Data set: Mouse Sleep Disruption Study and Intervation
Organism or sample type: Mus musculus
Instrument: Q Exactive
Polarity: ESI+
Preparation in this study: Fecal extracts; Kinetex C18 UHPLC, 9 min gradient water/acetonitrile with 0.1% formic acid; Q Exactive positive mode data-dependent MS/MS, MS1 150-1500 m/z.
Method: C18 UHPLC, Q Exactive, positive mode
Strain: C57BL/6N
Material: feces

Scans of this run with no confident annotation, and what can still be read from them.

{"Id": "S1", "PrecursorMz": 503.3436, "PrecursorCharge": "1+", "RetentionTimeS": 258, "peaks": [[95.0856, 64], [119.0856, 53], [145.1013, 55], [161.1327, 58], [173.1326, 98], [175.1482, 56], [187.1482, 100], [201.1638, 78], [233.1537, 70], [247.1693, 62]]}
Small ions: 173.1326 C13H17+, 161.1327 C12H17+, 145.1013 C11H13+, 119.0856 C9H11+, 95.0856 C7H11+.

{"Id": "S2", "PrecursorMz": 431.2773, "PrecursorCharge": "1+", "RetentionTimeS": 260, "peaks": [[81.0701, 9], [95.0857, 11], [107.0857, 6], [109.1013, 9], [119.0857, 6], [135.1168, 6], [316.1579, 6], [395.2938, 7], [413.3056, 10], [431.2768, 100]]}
Tentatively Muricholic acid, CC(CCC(=O)O)C1CCC2C3C(O)C(O)C4CC(O)CCC4(C)C3CCC12C or a related isomer (C24H40O5, [M+Na]+). Estimated probability 0.57.
Chance of each structure for C24H40O5 [M+Na]+: Muricholic acid, CC(CCC(=O)O)C1CCC2C3C(O)C(O)C4CC(O)CCC4(C)C3CCC12C 0.11; 3alpha,11beta,12beta-Trihydroxy-5beta-cholan-24-oic Acid, CC(CCC(=O)O)C1CCC2C3CCC4CC(O)CCC4(C)C3C(O)C(O)C12C 0.06; 1,3,12-Trihydroxycholan-24-oic acid, CC(CCC(=O)O)C1CCC2C3CCC4CC(O)CC(O)C4(C)C3CC(O)C12C 0.05; 3beta,5alpha,6beta-Trihydroxycholan-24-oic Acid, CC(CCC(=O)O)C1CCC2C3CC(O)C4(O)CC(O)CCC4(C)C3CCC12C 0.03; none of these 0.75

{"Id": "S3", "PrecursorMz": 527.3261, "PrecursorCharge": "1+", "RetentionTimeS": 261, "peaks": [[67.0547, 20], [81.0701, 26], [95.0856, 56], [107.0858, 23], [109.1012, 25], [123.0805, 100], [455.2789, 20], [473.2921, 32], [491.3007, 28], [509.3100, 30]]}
Small ions: 109.1012 C8H13+, 107.0858 C8H11+, 95.0856 C7H11+, 81.0701 C6H9+, 67.0547 C5H7+.
